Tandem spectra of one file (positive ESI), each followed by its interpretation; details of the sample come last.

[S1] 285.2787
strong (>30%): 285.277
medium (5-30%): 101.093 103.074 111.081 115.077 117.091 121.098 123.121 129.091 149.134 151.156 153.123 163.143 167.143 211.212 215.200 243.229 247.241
Ion formula C18H37O2+; adduct and structure open. It comes off at 46 s.

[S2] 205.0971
strong (>30%): 146.059 [C9H8NO+ loss of C2H5NO] 188.070 [C11H10NO2+ loss of NH3]
medium (5-30%): 102.054 [C4H8NO2+] 115.055 [C9H7+ loss of C2H6N2O2] 117.057 118.066 [C8H8N+ (piece *c1c[nH]c2ccccc12)] 124.967 128.951 142.067 144.081 [C10H10N+ loss of CH3NO2] 145.086 147.109 158.114 160.091 163.939 170.062 176.971 189.072
[M+H]+ of C11H12N2O2, probably Tryptophan, NC(Cc1c[nH]c2ccccc12)C(=O)O. (p = 0.85). It comes off at 49 s.
Candidates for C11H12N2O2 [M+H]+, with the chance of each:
- Tryptophan, NC(Cc1c[nH]c2ccccc12)C(=O)O: 0.85
- something else: 0.15

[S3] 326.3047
strong (>30%): 285.277 [C18H37O2+ loss of C2H3N]
medium (5-30%): 109.098 111.115 [C8H15+] 267.265 [C18H35O+ loss of C2H5NO] 286.280 303.287 304.290
weak (<5%): 95.085 97.100 [C7H13+] 103.076 [C5H11O2+] 123.116 137.134 [C10H17+] 159.137 215.202 [C13H27O2+] 265.249 268.269 287.284
Ion formula C20H40NO2+; adduct and structure open. This scan alone may not settle the call. (p = 0.93). It comes off at 50 s.

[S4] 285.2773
strong (>30%): 285.277 [C18H37O2+ precursor]
medium (5-30%): 103.074 [C5H11O2+] 111.115 [C8H15+] 117.090 [C6H13O2+] 131.104 [C7H15O2+] 135.117 [C10H15+] 149.131 [C11H17+] 153.127 [C10H17O+] 159.135 [C9H19O2+] 173.153 [C10H21O2+] 177.163 191.179 201.182 [C12H25O2+ loss of C6H12] 215.200 [C13H27O2+ loss of C5H10] 229.212 247.237
weak (<5%): 121.099 [C9H13+] 139.111 [C9H15O+]
Tentatively Methyl heptadecanoate, CCCCCCCCCCCCCCCCC(=O)OC or a related isomer (C18H36O2, [M+H]+). (p = 0.57). It comes off at 76 s.

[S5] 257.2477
strong (>30%): 257.246 [C16H33O2+ precursor]
medium (5-30%): 103.074 [C5H11O2+] 107.084 [C8H11+] 109.099 [C8H13+] 117.089 [C6H13O2+] 131.106 [C7H15O2+] 135.117 [C10H15+] 145.119 149.132 159.138 [C9H19O2+ loss of C7H14] 187.168 [C11H23O2+ loss of C5H10] 219.208
weak (<5%): 97.101 [C7H13+] 111.078 121.100 [C9H13+] 139.110 [C9H15O+] 167.142 195.173 [C13H23O+ loss of C3H10O]
Tentative composition C16H33O2+. (p = 0.80). It comes off at 78 s.
Candidates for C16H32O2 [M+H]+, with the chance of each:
- Methyl pentadecanoate, CCCCCCCCCCCCCCC(=O)OC: 0.12
- something else: 0.88

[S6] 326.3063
strong (>30%): 285.277 [C18H37O2+ loss of C2H3N]
medium (5-30%): 267.267 [C18H35O+ loss of C2H5NO] 268.269 286.281 303.286
weak (<5%): 109.100 123.117 137.133 163.156 187.168 249.255 [C18H33+ loss of C2H7NO2] 287.283 304.289
Tentative composition C20H40NO2+. (p = 0.69). It comes off at 81 s.

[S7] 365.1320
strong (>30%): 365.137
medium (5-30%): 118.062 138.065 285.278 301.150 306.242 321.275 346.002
Ion formula C20H22NaO5+; adduct and structure open. This ion alone may not settle the call. It comes off at 83 s.

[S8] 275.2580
strong (>30%): 257.245 [C16H33O2+ loss of H2O]
medium (5-30%): 103.074 [C5H11O2+] 111.081 [C7H11O+] 117.091 [C6H13O2+] 125.094 [C8H13O+] 137.127 159.135 167.143 187.170 [C11H23O2+ loss of C5H12O] 201.186 [C12H25O2+ loss of C4H10O] 219.144 236.988 255.177 258.249 275.256 [C16H35O3+ precursor]
weak (<5%): 101.059 [C5H9O2+] 161.086 237.214
Likely formula C16H34O3 ([M+H]+, ion C16H35O3+). (p = 0.71). It comes off at 91 s.

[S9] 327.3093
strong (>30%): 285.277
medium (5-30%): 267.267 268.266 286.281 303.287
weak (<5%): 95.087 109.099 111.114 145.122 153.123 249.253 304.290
Tentative composition C20H40NO2+. What was isolated is the M+1 isotope of that ion. (p = 0.88). It comes off at 92 s.

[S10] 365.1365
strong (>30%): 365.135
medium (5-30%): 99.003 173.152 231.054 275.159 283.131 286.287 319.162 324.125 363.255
Ion formula C20H22NaO5+; adduct and structure open. This ion alone may not settle the call. It comes off at 93 s.

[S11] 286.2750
strong (>30%): 98.104 103.076 [C5H11O2+] 104.079 109.101 [C8H13+] 117.090 [C6H13O2+] 121.099 [C9H13+] 125.094 [C8H13O+] 135.115 [C10H15+] 145.122 [C8H17O2+] 153.126 [C10H17O+] 173.151 [C10H21O2+] 177.160 178.161 201.184 [C12H25O2+ loss of C5H11N] 215.199 [C13H27O2+ loss of C4H9N] 229.213 [C14H29O2+ loss of C3H7N] 243.231 [C15H31O2+ loss of C2H5N] 247.238
Tentative composition C17H36NO2+. This scan alone may not settle the call. (p = 0.61). It comes off at 93 s.

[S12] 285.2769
strong (>30%): 285.277 [C18H37O2+ precursor]
medium (5-30%): 103.074 [C5H11O2+] 109.101 [C8H13+] 111.081 [C7H11O+] 117.090 [C6H13O2+] 125.095 [C8H13O+] 131.104 135.117 [C10H15+] 139.108 145.121 [C8H17O2+] 149.130 [C11H17+] 153.126 [C10H17O+] 159.137 [C9H19O2+] 173.153 [C10H21O2+] 187.169 [C11H23O2+ loss of C7H14] 215.199 [C13H27O2+ loss of C5H10] 243.228 [C15H31O2+ loss of C3H6] 247.243
Tentative composition C18H37O2+. (p = 0.63). It comes off at 111 s.

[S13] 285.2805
strong (>30%): 285.278 [C18H37O2+ precursor]
medium (5-30%): 95.084 [C7H11+] 103.073 [C5H11O2+] 109.100 [C8H13+] 117.091 [C6H13O2+] 131.106 [C7H15O2+] 139.111 [C9H15O+] 149.133 [C11H17+] 153.125 [C10H17O+] 159.136 [C9H19O2+] 187.167 [C11H23O2+ loss of C7H14] 201.184 [C12H25O2+ loss of C6H12] 215.196
weak (<5%): 97.100 [C7H13+] 121.100 [C9H13+] 135.113 173.151 [C10H21O2+] 229.214 [C14H29O2+ loss of C4H8]
Tentative composition C18H37O2+. (p = 0.63). It comes off at 113 s.

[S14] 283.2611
strong (>30%): 103.075 [C5H11O2+] 111.079 [C7H11O+] 117.092 [C6H13O2+] 121.100 [C9H13+] 125.092 135.115 [C10H15+] 139.111 [C9H15O+] 149.132 [C11H17+] 153.128 [C10H17O+] 167.143 [C11H19O+] 173.152 [C10H21O2+] 181.158 [C12H21O+] 201.181 [C12H25O2+ loss of C6H10] 215.200 [C13H27O2+ loss of C5H8] 229.217 [C14H29O2+ loss of C4H6] 243.231 [C15H31O2+ loss of C3H4] 247.241 [C18H31+ loss of 2 H2O] 265.254 [C18H33O+ loss of H2O]
Tentative composition C18H35O2+. (p = 0.89). It comes off at 115 s.

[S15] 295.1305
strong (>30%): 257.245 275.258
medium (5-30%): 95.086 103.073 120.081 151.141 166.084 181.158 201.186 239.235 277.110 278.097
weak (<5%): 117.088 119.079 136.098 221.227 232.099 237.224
Tentative composition C14H19N2O5+. This scan alone may not settle the call. Some main peaks are unassigned, so the spectrum may be mixed. It comes off at 120 s.

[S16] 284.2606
strong (>30%): 103.075 [C5H11O2+] 111.116 [C8H15+] 115.074 [C6H11O2+] 117.091 [C6H13O2+] 125.095 [C8H13O+] 129.090 [C7H13O2+] 135.112 139.111 [C9H15O+] 145.120 [C8H17O2+] 153.129 159.136 [C9H19O2+] 173.156 187.169 [C11H23O2+ loss of C6H11N] 191.176 215.201 [C13H27O2+ loss of C4H7N] 243.231 [C15H31O2+ loss of C2H3N] 247.236 265.245
Tentative composition C17H34NO2+. This scan alone may not settle the call. (p = 0.57). It comes off at 124 s.

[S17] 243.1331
strong (>30%): 197.128 [C10H17N2O2+ loss of CH2O2]
medium (5-30%): 113.057 [C6H9O2+] 121.097 [C4H13N2O2+] 125.099 132.103 [C6H14NO2+] 142.046 149.091 [C5H13N2O3+ loss of C6H6O] 169.123 179.986 184.133 [C10H18NO2+ loss of CHNO2] 197.045 198.128 205.108 208.134 210.153 223.097 227.202 243.132 [C11H19N2O4+ precursor]
Tentative composition C11H19N2O4+. (p = 0.54). It comes off at 139 s.
Candidates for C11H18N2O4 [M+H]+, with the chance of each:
- Pyroglutamylleucine, CC(C)CC(NC(=O)C1CCC(=O)N1)C(=O)O: 0.19
- something else: 0.81

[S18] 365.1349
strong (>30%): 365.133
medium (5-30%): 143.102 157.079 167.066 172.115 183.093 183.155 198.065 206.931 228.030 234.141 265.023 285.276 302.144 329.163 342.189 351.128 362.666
Ion formula C20H22NaO5+; adduct and structure open. This ion alone may not settle the call. It comes off at 140 s.

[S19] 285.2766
strong (>30%): 285.277 [C18H37O2+ precursor]
medium (5-30%): 103.076 [C5H11O2+] 107.085 [C8H11+] 109.100 [C8H13+] 117.089 [C6H13O2+] 125.093 131.108 [C7H15O2+] 135.117 [C10H15+] 139.110 [C9H15O+] 145.120 [C8H17O2+] 149.131 [C11H17+] 153.126 [C10H17O+] 187.168 [C11H23O2+ loss of C7H14] 201.183 [C12H25O2+ loss of C6H12] 215.200 [C13H27O2+ loss of C5H10] 283.150
weak (<5%): 167.140 247.240
Tentative composition C18H37O2+. (p = 0.69). It comes off at 143 s.

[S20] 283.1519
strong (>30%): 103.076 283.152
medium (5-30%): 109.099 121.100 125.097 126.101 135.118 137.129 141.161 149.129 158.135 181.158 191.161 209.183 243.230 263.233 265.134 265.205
Tentative composition C15H23O5+. This scan alone may not settle the call. Some main peaks are unassigned, so the spectrum may be mixed. It comes off at 148 s.

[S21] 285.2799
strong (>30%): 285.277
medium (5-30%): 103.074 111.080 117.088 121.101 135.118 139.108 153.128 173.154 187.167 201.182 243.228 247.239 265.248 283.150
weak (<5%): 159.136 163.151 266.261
Tentative composition C18H37O2+. It comes off at 149 s.

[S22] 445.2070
strong (>30%): 265.142 [C15H21O4+]
medium (5-30%): 105.065 112.074 131.084 [C10H11+] 133.067 144.062 145.100 [C11H13+] 147.082 155.115 173.097 [C12H13O+] 194.087 217.123 [C14H17O2+] 235.135 247.133 [C15H19O3+] 248.128 261.082 [C7H17O10+] 266.151 385.174
Tentatively dihydrophaseic acid 4-O-glucoside, CC(C=CC1(O)C2(C)COC1(C)CC(OC1OC(CO)C(O)C(O)C1O)C2)=CC(=O)O or a related isomer (C21H32O10, [M+H]+). (p = 0.55). It comes off at 152 s.
Candidates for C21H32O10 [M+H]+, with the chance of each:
- dihydrophaseic acid 4-O-glucoside, CC(C=CC1(O)C2(C)COC1(C)CC(OC1OC(CO)C(O)C(O)C1O)C2)=CC(=O)O: 0.55
- something else: 0.45

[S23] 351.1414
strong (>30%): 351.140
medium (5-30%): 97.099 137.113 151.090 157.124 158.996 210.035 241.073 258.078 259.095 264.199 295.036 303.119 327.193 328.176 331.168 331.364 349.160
Tentative composition C16H24NaO7+. This ion alone may not settle the call. It comes off at 154 s.

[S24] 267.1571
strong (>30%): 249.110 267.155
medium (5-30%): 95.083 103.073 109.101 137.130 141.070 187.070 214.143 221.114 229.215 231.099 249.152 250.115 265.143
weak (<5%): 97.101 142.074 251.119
Tentative composition C15H23O4+. This scan alone may not settle the call. It comes off at 164 s.

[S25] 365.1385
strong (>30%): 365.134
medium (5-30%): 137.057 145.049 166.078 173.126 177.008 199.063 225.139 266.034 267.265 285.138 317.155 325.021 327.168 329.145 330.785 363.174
Tentative composition C20H22NaO5+. This ion alone may not settle the call. It comes off at 165 s.

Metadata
Organism or sample type: Homo sapiens
MS platform: maXis
Material: skin swab
Dataset: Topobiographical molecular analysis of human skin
